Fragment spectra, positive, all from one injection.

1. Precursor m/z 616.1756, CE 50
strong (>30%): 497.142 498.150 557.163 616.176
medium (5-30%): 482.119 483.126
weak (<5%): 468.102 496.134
Ranked ion formulas (unconfirmed): C24H36NNaO14P+, score 0.37. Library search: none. Retention 109 s.

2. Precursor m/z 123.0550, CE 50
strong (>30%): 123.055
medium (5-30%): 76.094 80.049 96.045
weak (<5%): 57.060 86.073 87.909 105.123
[M+H]+ of C6H6N2O; best candidate, uncertain: Nicotinamide, NC(=O)c1cccnc1. (p = 0.61). Retention 107 s.
Annotated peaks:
80.049 C5H6N+ (loss of HNCO)
96.045 C5H6NO+ (loss of HCN)
123.055 C6H7N2O+ precursor
Chance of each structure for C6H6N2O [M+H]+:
Nicotinamide, NC(=O)c1cccnc1 (0.61)
Isonicotinamide, NC(=O)c1ccncc1 (0.29)
something else (0.10)

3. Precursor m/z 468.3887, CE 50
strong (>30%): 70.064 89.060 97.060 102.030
Ion formula probably C24H54NO7+. This scan alone may not settle the call. (p = 0.70). Retention 107 s.

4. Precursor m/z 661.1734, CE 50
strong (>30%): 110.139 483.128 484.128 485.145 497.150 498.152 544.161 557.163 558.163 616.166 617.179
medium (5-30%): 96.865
Ion formula probably C29H34NaO16+. This scan alone may not settle the call. (p = 0.85) The spectrum may be mixed. Retention 107 s.
Annotated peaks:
483.128 C25H23O10+ (loss of C4H11NaO6)
485.145 C25H25O10+ (loss of C4H9NaO6)
497.150 C19H29O15+ (loss of C10H5NaO)
498.152 C26H26O10+•
557.163 C26H30NaO12+ (loss of C3H4O4)

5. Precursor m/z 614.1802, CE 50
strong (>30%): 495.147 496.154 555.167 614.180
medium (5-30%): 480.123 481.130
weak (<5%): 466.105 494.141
[2M+NH4]+ of C11H14N4O4S; a weak lead is 5'-Methylthioinosine, CSCC1OC(n2cnc3c(=O)[nH]cnc32)C(O)C1O or something close to it. This ion alone may not settle the call. (p = 0.50). Retention 107 s.
Annotated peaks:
466.105 C15H24N5O8S2+ (loss of C7H8N4)
480.123 C17H22N9O4S2+ (loss of C5H10O4)
495.147 C20H27N6O5S2+ (loss of C2H5N3O3)
496.154 C18H26N9O4S2+ (loss of C4H6O4)
614.180 C22H32N9O8S2+ precursor

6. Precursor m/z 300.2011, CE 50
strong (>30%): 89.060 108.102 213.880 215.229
Ion formula probably C12H30NO7+. This ion alone may not settle the call. Much of the strong signal is not assigned to this ion. Retention 109 s.

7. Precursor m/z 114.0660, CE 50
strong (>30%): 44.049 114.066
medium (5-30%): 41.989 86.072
Likely formula C4H7N3O ([M+H]+, ion C4H8N3O+). (p = 0.86). Retention 107 s.
Annotated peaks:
44.049 C2H6N+ (loss of C2H2N2O)
86.072 C3H8N3+ (loss of CO)
114.066 C4H8N3O+ precursor
Chance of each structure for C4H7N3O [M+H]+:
Creatinine, CN1CC(=O)NC1=N (0.37)
something else (0.63)

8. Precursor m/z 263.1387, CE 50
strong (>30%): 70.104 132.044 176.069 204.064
The ion is C14H19N2O3+. This scan alone may not settle the call. Retention 108 s.

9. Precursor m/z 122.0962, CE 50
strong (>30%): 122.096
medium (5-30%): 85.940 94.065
Likely formula C8H11N ([M+H]+, ion C8H12N+). This scan alone may not settle the call. (p = 0.85). Retention 108 s.
Annotated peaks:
94.065 C6H8N+ (loss of C2H4)
122.096 C8H12N+ precursor
Chance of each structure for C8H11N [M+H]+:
N-ethylaniline, CCNc1ccccc1 (0.31)
2-Ethylaniline, CCc1ccccc1N (0.13)
4-ethylaniline, CCc1ccc(N)cc1 (0.10)
something else (0.46)

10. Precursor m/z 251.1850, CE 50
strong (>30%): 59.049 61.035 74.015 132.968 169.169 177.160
Ion formula probably C12H27O5+. This scan alone may not settle the call. Much of the strong signal is not assigned to this ion. Retention 106 s.

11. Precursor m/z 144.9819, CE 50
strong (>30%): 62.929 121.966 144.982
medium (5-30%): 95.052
Likely inorganic or metal-containing ion. This scan alone may not settle the call. (p = 0.78). Retention 106 s.

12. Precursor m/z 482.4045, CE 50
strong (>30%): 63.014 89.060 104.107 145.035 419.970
The ion is C25H56NO7+. Likely class: Organooxygen compounds. This scan alone may not settle the call. (p = 0.98). Retention 106 s.

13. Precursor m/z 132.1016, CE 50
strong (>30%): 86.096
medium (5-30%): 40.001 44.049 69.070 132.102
Likely Leucine, CC(C)CC(N)C(=O)O or a close isomer (C6H13NO2, [M+H]+). Likely class: Carboxylic acids and derivatives. (p = 0.82). Retention 107 s.
Annotated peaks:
44.049 C2H6N+ (loss of C4H8O2)
69.070 C5H9+ (loss of CH5NO2)
86.096 C5H12N+ (loss of CH2O2)
132.102 C6H14NO2+ precursor
Chance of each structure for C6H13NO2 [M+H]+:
Leucine, CC(C)CC(N)C(=O)O (0.82)
something else (0.18)

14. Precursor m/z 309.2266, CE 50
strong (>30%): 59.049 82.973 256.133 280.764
Ion formula probably C15H33O6+. Much of the strong signal is not assigned to this ion. Retention 108 s.

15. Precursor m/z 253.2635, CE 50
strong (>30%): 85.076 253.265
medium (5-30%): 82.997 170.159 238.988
Ion formula probably C16H33N2+. This scan alone may not settle the call. Retention 106 s.

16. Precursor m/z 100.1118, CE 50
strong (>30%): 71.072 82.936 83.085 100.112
Likely formula C6H13N ([M+H]+, ion C6H14N+). Likely class: Organonitrogen compounds. (p = 0.73). Retention 107 s.
Annotated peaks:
83.085 C6H11+ (loss of NH3)
100.112 C6H14N+ precursor
Chance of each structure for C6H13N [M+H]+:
CC1CCCCN1 (0.07)
Cyclohexylamine, NC1CCCCC1 (0.06)
3-methyl-2-methylidenebutan-1-amine, C=C(CN)C(C)C (0.04)
2-methylidenepentan-1-amine, C=C(CN)CCC (in silico) (0.04)
something else (0.79)

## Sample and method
Organism or sample type: Homo sapiens (uninfected)
Instrument: Thermo Orbitrap Exploris 240
Treatment: vehicle (DMSO)
Health: uninfected
Time: 12 h
Material: red blood cells
Sample: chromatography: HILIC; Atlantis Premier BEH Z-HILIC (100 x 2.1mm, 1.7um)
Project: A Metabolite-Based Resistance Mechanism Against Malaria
